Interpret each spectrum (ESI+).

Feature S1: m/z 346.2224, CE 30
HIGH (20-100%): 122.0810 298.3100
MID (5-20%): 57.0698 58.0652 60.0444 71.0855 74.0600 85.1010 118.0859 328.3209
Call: Ion formula probably C17H32NO6+. The spectrum may be mixed. Retention 5.3 min.

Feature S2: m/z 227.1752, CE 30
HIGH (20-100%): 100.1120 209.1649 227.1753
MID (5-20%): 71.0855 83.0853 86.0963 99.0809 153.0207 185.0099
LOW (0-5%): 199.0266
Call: Ion formula probably C12H23N2O2+. The spectrum may be mixed. Retention 5.3 min.
Peaks: 71.0855 C5H11+; 83.0853 C6H11+; 86.0963 C5H12N+; 99.0809 C6H11O+; 100.1120 C6H14N+; 209.1649 C12H21N2O+ (loss of H2O); 227.1753 C12H23N2O2+ (precursor)

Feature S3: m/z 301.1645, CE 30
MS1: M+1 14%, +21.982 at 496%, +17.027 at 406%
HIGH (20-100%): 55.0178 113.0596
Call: Likely formula C15H24O6 ([M+H]+, ion C15H25O6+). Retention 5.3 min.
Candidates for C15H24O6 [M+H]+, with the chance of each: 2-[2-(2-prop-2-enoyloxypropoxy)propoxy]propyl prop-2-enoate, C=CC(=O)OCC(C)OCC(C)OCC(C)OC(=O)C=C (0.33); C=CC(=O)OCC(C)OCC(C)OC(C)COC(=O)C=C (0.12); C=CC(=O)OC(C)COCC(C)OCC(C)OC(=O)C=C (0.10); 3-[3-(3-prop-2-enoyloxypropoxy)propoxy]propyl prop-2-enoate, C=CC(=O)OCCCOCCCOCCCOC(=O)C=C (0.03); none of these (0.42)
Peaks: 55.0178 C3H3O+; 113.0596 C6H9O2+

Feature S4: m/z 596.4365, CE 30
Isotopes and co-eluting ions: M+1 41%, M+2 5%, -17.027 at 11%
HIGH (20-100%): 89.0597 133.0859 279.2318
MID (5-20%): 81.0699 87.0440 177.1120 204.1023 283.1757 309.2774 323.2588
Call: Likely formula C30H58O10 ([M+NH4]+, ion C30H62NO10+). Retention 5.3 min.
Peaks: 81.0699 C6H9+; 87.0440 C4H7O2+; 89.0597 C4H9O2+; 133.0859 C6H13O3+; 177.1120 C8H17O4+; 204.1023 C12H14NO2+; 279.2318 C18H31O2+; 283.1757 C12H27O7+; 323.2588 C20H35O3+

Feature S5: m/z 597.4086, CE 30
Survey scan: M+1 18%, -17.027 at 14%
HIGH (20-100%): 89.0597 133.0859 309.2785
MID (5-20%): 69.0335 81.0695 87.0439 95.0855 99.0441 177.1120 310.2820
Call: Small ions: 133.0859 C6H13O3+, 99.0441 C5H7O2+, 95.0855 C7H11+, 89.0597 C4H9O2+, 87.0439 C4H7O2+, 81.0695 C6H9+, 69.0335 C4H5O+. Formula: undetermined. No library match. Retention 5.3 min.

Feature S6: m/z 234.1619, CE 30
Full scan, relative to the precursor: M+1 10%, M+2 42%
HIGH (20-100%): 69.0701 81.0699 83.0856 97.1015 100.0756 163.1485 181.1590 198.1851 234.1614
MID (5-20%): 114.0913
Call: Ion formula probably C12H25ClNO+. Retention 5.3 min.
Peaks: 69.0701 C5H9+; 81.0699 C6H9+; 83.0856 C6H11+; 97.1015 C7H13+; 100.0756 C5H10NO+; 114.0913 C6H12NO+; 198.1851 C12H24NO+ (loss of HCl); 234.1614 C12H25ClNO+ (precursor)

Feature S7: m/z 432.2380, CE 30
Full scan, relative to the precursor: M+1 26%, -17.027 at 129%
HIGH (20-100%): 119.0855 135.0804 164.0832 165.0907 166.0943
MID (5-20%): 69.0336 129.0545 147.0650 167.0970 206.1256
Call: Likely formula C24H30O6 ([M+NH4]+, ion C24H34NO6+). Retention 5.4 min.
Peaks: 69.0336 C4H5O+; 119.0855 C9H11+; 129.0545 C6H9O3+; 135.0804 C9H11O+; 147.0650 C6H11O4+; 164.0832 C10H12O2+•; 165.0907 C10H13O2+

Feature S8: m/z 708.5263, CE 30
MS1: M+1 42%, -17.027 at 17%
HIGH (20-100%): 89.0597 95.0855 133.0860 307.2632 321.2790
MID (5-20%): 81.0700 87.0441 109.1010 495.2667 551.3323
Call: Candidate ion formulas, none certain: C37H74NO11+, score 0.79. Top candidate: [M+NH4]+ of C37H70O11. If C37H74NO11+: assigned ions: 321.2790 C21H37O2+, 307.2632 C20H35O2+, 109.1010 C8H13+, 95.0855 C7H11+, 87.0441 C4H7O2+, 81.0700 C6H9+. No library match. Retention 5.4 min.

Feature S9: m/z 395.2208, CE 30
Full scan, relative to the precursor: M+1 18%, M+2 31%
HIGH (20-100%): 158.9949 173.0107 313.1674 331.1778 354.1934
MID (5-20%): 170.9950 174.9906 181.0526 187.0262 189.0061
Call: Formula: undetermined. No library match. Retention 5.4 min.

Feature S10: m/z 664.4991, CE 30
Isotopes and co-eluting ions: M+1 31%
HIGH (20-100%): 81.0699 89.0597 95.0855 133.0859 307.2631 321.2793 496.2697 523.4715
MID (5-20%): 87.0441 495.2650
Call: Candidate ion formulas, none certain: C35H70NO10+, score 0.76. Top candidate: [M+NH4]+ of C35H66O10. If C35H70NO10+: main product ions: 523.4715 C33H63O4+, 321.2793 C21H37O2+, 307.2631 C20H35O2+, 95.0855 C7H11+, 87.0441 C4H7O2+, 81.0699 C6H9+. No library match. Retention 5.4 min.

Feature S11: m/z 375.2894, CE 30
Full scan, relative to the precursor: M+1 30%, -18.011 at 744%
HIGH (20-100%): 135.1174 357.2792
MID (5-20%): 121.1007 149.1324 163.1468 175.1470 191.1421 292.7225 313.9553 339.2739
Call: Likely formula C24H38O3 ([M+H]+, ion C24H39O3+). Retention 5.5 min.
Peaks: 121.1007 C9H13+; 135.1174 C10H15+; 149.1324 C11H17+; 191.1421 C13H19O+; 357.2792 C24H37O2+ (loss of H2O)

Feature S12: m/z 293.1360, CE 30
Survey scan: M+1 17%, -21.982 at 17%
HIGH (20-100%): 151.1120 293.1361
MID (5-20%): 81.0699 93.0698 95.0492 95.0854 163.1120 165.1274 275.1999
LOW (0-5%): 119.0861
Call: Ion formula probably C14H22NaO5+. This spectrum alone may not be enough to confirm it. Retention 5.6 min.
Peaks: 81.0699 C6H9+; 93.0698 C7H9+; 95.0492 C6H7O+; 95.0854 C7H11+; 119.0861 C9H11+; 151.1120 C10H15O+; 163.1120 C11H15O+; 165.1274 C11H17O+; 293.1361 C14H22NaO5+ (precursor)

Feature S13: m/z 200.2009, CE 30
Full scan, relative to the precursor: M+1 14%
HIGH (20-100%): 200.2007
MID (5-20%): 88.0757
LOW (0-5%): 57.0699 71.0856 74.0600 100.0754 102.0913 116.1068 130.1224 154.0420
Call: [M+H]+ of C12H25NO; probably Dodecanamide, CCCCCCCCCCCC(N)=O or a near isomer. Class: Fatty Acyls. Retention 5.6 min.
Candidates for C12H25NO [M+H]+, with the chance of each: Dodecanamide, CCCCCCCCCCCC(N)=O (0.80); none of these (0.20)
Peaks: 57.0699 C4H9+; 71.0856 C5H11+; 74.0600 C3H8NO+; 88.0757 C4H10NO+; 100.0754 C5H10NO+; 102.0913 C5H12NO+ (loss of C7H14); 116.1068 C6H14NO+ (loss of C6H12); 130.1224 C7H16NO+ (loss of C5H10); 200.2007 C12H26NO+ (precursor)

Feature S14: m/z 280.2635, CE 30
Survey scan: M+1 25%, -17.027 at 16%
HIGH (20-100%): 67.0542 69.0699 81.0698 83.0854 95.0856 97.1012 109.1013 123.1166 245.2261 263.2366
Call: Probably FA 18:2 amide, C18H33NO, as [M+H]+. Retention 5.6 min.
Peaks: 67.0542 C5H7+; 69.0699 C5H9+; 81.0698 C6H9+; 83.0854 C6H11+; 95.0856 C7H11+; 97.1012 C7H13+; 109.1013 C8H13+; 123.1166 C9H15+; 245.2261 C18H29+ (loss of H2O + NH3); 263.2366 C18H31O+ (loss of NH3)

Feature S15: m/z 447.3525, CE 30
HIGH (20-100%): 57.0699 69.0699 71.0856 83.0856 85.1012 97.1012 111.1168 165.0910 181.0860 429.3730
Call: Small ions: 165.0910 C10H13O2+, 111.1168 C8H15+, 97.1012 C7H13+, 85.1012 C6H13+, 83.0856 C6H11+, 71.0856 C5H11+, 69.0699 C5H9+, 57.0699 C4H9+. Formula: undetermined. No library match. The spectrum may be mixed. Retention 5.8 min.

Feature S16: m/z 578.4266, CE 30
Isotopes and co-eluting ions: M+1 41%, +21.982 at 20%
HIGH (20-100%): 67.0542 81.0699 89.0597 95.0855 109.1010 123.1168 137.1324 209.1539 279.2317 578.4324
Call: Candidate ion formulas, none certain: C30H60NO9+, score 0.89. If C30H60NO9+: fragments: 279.2317 C18H31O2+, 209.1539 C13H21O2+, 137.1324 C10H17+, 123.1168 C9H15+, 109.1010 C8H13+, 95.0855 C7H11+, 89.0597 C4H9O2+, 81.0699 C6H9+, 67.0542 C5H7+. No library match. Retention 5.8 min.

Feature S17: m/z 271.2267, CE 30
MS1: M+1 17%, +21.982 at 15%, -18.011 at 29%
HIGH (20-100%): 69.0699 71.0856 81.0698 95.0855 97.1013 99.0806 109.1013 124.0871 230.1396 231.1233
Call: Composition C16H31O3+; not identified further. Retention 5.8 min.
Peaks: 69.0699 C5H9+; 71.0856 C5H11+; 81.0698 C6H9+; 95.0855 C7H11+; 97.1013 C7H13+; 99.0806 C6H11O+; 109.1013 C8H13+

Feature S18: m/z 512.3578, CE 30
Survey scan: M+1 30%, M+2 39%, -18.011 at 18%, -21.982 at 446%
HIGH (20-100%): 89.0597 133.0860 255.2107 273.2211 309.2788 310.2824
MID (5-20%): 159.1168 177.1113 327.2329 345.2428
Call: Neutral losses: C8H13NO5 to 309.2788. Small ions: 159.1168 C12H15+, 133.0860 C6H13O3+, 89.0597 C4H9O2+. Formula: undetermined. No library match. Retention 5.8 min.

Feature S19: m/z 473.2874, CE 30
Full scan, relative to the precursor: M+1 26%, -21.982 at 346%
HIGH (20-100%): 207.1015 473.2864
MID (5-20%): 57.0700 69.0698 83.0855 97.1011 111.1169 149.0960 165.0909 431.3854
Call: Small ions: 165.0909 C10H13O2+, 149.0960 C10H13O+, 111.1169 C8H15+, 97.1011 C7H13+, 83.0855 C6H11+, 69.0698 C5H9+, 57.0700 C4H9+. Candidate ion formulas, none certain: C26H42NaO6+, score 0.34. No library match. Retention 5.8 min.

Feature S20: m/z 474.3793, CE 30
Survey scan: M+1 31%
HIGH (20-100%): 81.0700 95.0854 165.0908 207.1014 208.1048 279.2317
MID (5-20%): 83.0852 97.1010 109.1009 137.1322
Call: Ion formula probably C26H52NO6+. This spectrum alone may not be enough to confirm it. Retention 5.8 min.
Peaks: 81.0700 C6H9+; 83.0852 C6H11+; 95.0854 C7H11+; 97.1010 C7H13+; 109.1009 C8H13+; 137.1322 C10H17+; 165.0908 C10H13O2+; 207.1014 C12H15O3+

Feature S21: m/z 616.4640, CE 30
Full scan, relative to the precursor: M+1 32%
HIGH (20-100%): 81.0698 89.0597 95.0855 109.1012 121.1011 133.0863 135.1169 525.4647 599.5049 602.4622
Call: Likely formula C30H62O11 ([M+NH4]+, ion C30H66NO11+). Class: Organooxygen compounds. A better scan would help confirm this. Retention 5.9 min.
Candidates for C30H62O11 [M+NH4]+, with the chance of each: CCCCCCCCCCOCCOCCOCCOCCOCCOCCOCCOCCOCCOCCO (0.42); none of these (0.58)
Peaks: 81.0698 C6H9+; 89.0597 C4H9O2+; 95.0855 C7H11+; 109.1012 C8H13+; 121.1011 C9H13+; 133.0863 C6H13O3+; 135.1169 C10H15+

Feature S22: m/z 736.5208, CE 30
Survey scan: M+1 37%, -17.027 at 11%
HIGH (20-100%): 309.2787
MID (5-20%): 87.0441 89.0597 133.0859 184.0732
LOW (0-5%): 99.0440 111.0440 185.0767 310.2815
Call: Likely formula C38H70O12 ([M+NH4]+, ion C38H74NO12+). Retention 5.9 min.
Peaks: 87.0441 C4H7O2+; 89.0597 C4H9O2+; 133.0859 C6H13O3+; 184.0732 C9H12O4+•; 309.2787 C20H37O2+

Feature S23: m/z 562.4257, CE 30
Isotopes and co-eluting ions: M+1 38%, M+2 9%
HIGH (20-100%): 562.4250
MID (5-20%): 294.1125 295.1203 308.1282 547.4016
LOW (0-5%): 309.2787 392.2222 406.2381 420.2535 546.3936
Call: Formula: undetermined. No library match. Retention 5.9 min.

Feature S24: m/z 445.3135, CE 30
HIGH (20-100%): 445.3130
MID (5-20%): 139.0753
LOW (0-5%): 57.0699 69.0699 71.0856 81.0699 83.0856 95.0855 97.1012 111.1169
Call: Tentatively CCCCCCCCCCOCCOCCOCCOCCOCCOCCO or a related isomer (C22H46O7, [M+Na]+). Class: Organooxygen compounds. Another ion of the same compound would help confirm this. The spectrum may be mixed. Retention 5.9 min.
Peaks: 57.0699 C4H9+; 69.0699 C5H9+; 71.0856 C5H11+; 81.0699 C6H9+; 83.0856 C6H11+; 95.0855 C7H11+; 97.1012 C7H13+; 111.1169 C8H15+; 139.0753 C8H11O2+; 445.3130 C22H46NaO7+ (precursor)

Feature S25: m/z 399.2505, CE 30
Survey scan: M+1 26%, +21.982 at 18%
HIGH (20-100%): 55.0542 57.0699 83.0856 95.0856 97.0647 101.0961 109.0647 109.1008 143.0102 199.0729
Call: Tentatively Tri(butoxyethyl)phosphate, CCCCOCCOP(=O)(OCCOCCCC)OCCOCCCC (C18H39O7P, [M+H]+). Retention 5.9 min.
Candidates for C18H39O7P [M+H]+, with the chance of each: Tri(butoxyethyl)phosphate, CCCCOCCOP(=O)(OCCOCCCC)OCCOCCCC (0.65); tris[2-(2-methylpropoxy)ethyl] phosphate, CC(C)COCCOP(=O)(OCCOCC(C)C)OCCOCC(C)C (0.03); tris(2-butan-2-yloxyethyl) phosphate, CCC(C)OCCOP(=O)(OCCOC(C)CC)OCCOC(C)CC (0.03); none of these (0.29)
Peaks: 55.0542 C4H7+; 57.0699 C4H9+; 83.0856 C6H11+; 95.0856 C7H11+; 97.0647 C6H9O+; 101.0961 C6H13O+; 109.0647 C7H9O+; 109.1008 C8H13+; 143.0102 C2H8O5P+; 199.0729 C6H16O5P+

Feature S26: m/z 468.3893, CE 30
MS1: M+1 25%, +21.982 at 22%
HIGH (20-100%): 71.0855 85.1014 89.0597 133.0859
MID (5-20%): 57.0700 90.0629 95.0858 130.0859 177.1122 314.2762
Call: Tentatively Hexaethylene glycol monododecyl ether, CCCCCCCCCCCCOCCOCCOCCOCCOCCOCCO or a related isomer (C24H50O7, [M+NH4]+). Class: Organooxygen compounds. Retention 5.9 min.
Candidates for C24H50O7 [M+NH4]+, with the chance of each: Hexaethylene glycol monododecyl ether, CCCCCCCCCCCCOCCOCCOCCOCCOCCOCCO (0.33); none of these (0.67)
Peaks: 57.0700 C4H9+; 71.0855 C5H11+; 85.1014 C6H13+; 95.0858 C7H11+

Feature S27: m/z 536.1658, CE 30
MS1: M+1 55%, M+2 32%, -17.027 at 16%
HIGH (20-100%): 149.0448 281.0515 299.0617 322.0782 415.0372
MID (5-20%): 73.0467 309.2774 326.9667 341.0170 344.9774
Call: Small ions: 149.0448 C5H9O5+. Formula: undetermined. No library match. Retention 6.0 min.

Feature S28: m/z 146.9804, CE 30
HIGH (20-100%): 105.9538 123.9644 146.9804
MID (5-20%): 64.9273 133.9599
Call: Reads as inorganic or metal-containing ion. Retention 6.0 min.

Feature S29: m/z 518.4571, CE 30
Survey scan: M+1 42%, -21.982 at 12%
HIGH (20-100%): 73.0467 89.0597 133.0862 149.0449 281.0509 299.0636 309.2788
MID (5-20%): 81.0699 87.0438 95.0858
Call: Small ions: 149.0449 C5H9O5+, 133.0862 C6H13O3+, 95.0858 C7H11+, 89.0597 C4H9O2+, 87.0438 C4H7O2+, 81.0699 C6H9+. Formula: undetermined. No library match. Retention 6.0 min.

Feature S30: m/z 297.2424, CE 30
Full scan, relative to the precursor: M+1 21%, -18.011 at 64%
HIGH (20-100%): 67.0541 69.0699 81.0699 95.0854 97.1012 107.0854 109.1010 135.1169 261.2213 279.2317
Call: Tentatively the lipid FA 18:1;O2 (C18H34O4, [M+H-H2O]+). Retention 6.0 min.
Peaks: 67.0541 C5H7+; 69.0699 C5H9+; 81.0699 C6H9+; 95.0854 C7H11+; 97.1012 C7H13+; 107.0854 C8H11+; 109.1010 C8H13+; 135.1169 C10H15+; 261.2213 C18H29O+ (loss of 2 H2O); 279.2317 C18H31O2+ (loss of H2O)

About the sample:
Organism: Lacticaseibacillus casei
Instrument: Thermo Orbitrap Exploris 120
Sample: treatment: hydrogen peroxide oxidative stress; method: positive ion mode, reversed phase; time: 2 hours; medium: MRS; genotype: wild type; material: bacterial cells; dose: 1.5 mM
Dataset: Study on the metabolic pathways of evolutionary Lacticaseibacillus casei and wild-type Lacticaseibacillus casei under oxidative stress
